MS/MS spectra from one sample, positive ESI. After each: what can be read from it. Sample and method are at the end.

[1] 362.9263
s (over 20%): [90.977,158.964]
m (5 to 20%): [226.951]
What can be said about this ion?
Likely salt cluster ion: C5H5O10Na6+. Observed at 8.6 min.

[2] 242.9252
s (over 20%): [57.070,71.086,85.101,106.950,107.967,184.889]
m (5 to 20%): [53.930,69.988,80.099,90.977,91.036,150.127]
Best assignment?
Likely inorganic or metal-containing ion. Observed at 8.2 min.

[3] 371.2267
s (over 20%): [89.060 [C4H9O2+ from *CCOCCO],133.086 [C6H13O3+ from *CCOCCOCCO],184.889]
m (5 to 20%): [73.029 [C3H5O2+],90.977,177.112 [C8H17O4+ from *CCOCCOCCOCCO]]
w (up to 5%): [55.055,57.070,95.085,109.101,130.173,196.158,327.207]
Best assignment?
Likely Octaethylene glycol, OCCOCCOCCOCCOCCOCCOCCOCCO (C16H34O9, [M+H]+). Observed at 8.5 min.
Structure candidates for C16H34O9 [M+H]+, most likely first: Octaethylene glycol, OCCOCCOCCOCCOCCOCCOCCOCCO, p=88%; other, p=12%

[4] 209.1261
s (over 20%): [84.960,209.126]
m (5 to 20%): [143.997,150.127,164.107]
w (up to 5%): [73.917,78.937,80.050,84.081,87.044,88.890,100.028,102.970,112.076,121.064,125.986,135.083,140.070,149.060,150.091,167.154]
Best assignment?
Ion formula C9H18N2NaO2+; adduct and structure open. Another ion of the same compound would help confirm this. Observed at 8.4 min.

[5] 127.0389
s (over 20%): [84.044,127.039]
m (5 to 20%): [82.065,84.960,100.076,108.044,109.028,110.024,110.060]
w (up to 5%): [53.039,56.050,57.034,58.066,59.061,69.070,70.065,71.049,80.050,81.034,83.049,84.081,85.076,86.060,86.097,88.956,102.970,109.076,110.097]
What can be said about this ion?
Neutral losses: H2O to 109.028, CH2O2 to 81.034. Low-mass fragments fit 109.028 C6H5O2+, 83.049 C5H7O+, 81.034 C5H5O+, 71.049 C4H7O+, 53.039 C4H5+. No formula scored well. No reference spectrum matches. Observed at 8.6 min.

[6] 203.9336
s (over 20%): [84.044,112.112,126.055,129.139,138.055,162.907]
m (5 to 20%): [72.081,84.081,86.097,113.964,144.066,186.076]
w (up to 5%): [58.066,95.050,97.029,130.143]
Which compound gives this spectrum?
No formula scored well. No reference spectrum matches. Observed at 8.3 min.

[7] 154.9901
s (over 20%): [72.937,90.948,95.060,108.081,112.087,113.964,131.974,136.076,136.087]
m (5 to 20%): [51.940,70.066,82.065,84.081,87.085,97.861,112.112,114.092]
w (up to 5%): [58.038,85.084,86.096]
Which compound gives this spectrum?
Likely iron adduct ion: FeC4H7N2O+. Observed at 8.4 min.

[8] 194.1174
s (over 20%): [135.044 [C8H7O2+ (C3H9N lost)],194.118 [C11H16NO2+ precursor]]
m (5 to 20%): [58.066 [C3H8N+],89.060]
w (up to 5%): [98.060 [C5H8NO+ (C6H8O lost)],98.096,107.049 [C7H7O+ (C4H9NO lost)],136.048,152.070 [C8H10NO2+ (C3H6 lost)]]
What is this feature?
[M]+ of C11H16NO2; best candidate, uncertain: (4-carboxyphenyl)methyl-trimethylazanium, C[N+](C)(C)Cc1ccc(C(=O)O)cc1. Observed at 8.3 min.
Structure candidates for C11H16NO2 [M]+, most likely first: (4-carboxyphenyl)methyl-trimethylazanium, C[N+](C)(C)Cc1ccc(C(=O)O)cc1, p=57%; (3-carboxyphenyl)methyl-trimethylazanium, C[N+](C)(C)Cc1cccc(C(=O)O)c1, p=6%; other, p=37%

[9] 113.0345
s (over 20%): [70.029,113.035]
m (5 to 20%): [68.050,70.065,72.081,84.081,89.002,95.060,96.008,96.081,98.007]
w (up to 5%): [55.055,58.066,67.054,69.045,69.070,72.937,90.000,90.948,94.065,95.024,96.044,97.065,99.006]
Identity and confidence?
[M+H]+ of C4H4N2O2; best candidate, uncertain: Uracil, O=c1cc[nH]c(=O)[nH]1. Observed at 8.4 min.

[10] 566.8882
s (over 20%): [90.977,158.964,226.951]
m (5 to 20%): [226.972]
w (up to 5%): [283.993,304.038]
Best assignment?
Likely inorganic or metal-containing ion. Observed at 8.5 min.

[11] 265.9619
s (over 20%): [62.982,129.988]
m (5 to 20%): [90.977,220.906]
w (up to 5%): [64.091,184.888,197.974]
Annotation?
Likely inorganic or metal-containing ion. Observed at 8.6 min.

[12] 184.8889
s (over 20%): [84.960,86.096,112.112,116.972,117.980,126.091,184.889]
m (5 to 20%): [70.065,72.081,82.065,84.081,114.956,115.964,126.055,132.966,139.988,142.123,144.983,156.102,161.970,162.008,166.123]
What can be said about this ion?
No formula scored well. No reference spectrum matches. Observed at 8.4 min.

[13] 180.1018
s (over 20%): [84.081 [C5H10N+ (C5H4O2 lost)],162.092 [C10H12NO+ (H2O lost)],180.102 [C10H14NO2+ precursor]]
m (5 to 20%): [88.864,95.049 [C6H7O+ (C4H7NO lost)],108.044 [C6H6NO+ (C4H8O lost)],111.968,112.076 [C6H10NO+ (C4H4O lost)],116.972,121.065 [C8H9O+ (C2H5NO lost)],124.076 [C7H10NO+ (C3H4O lost)],125.978,129.979,134.096 [C9H12N+ (CH2O2 lost)],138.092 [C8H12NO+ (C2H2O lost)],140.068,168.215]
What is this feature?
Ion C10H14NO2+, likely [M+H]+ of C10H13NO2; structure open. Observed at 8.5 min.

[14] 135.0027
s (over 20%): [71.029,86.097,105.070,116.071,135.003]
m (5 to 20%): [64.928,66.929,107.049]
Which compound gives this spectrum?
Likely inorganic or metal-containing ion. A better scan would help confirm this. Observed at 8.3 min.

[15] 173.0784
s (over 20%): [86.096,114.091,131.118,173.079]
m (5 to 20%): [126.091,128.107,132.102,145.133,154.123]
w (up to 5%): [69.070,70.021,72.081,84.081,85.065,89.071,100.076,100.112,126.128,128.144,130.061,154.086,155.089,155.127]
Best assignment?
No formula scored well. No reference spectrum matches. Observed at 8.4 min.

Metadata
Acquired on: Q Exactive
Study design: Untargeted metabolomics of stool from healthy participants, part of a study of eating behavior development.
Run type: blank
Method: C18 RP-UHPLC, Q Exactive, positive mode
Project: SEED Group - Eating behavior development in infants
Tags: Metabolomics
Repository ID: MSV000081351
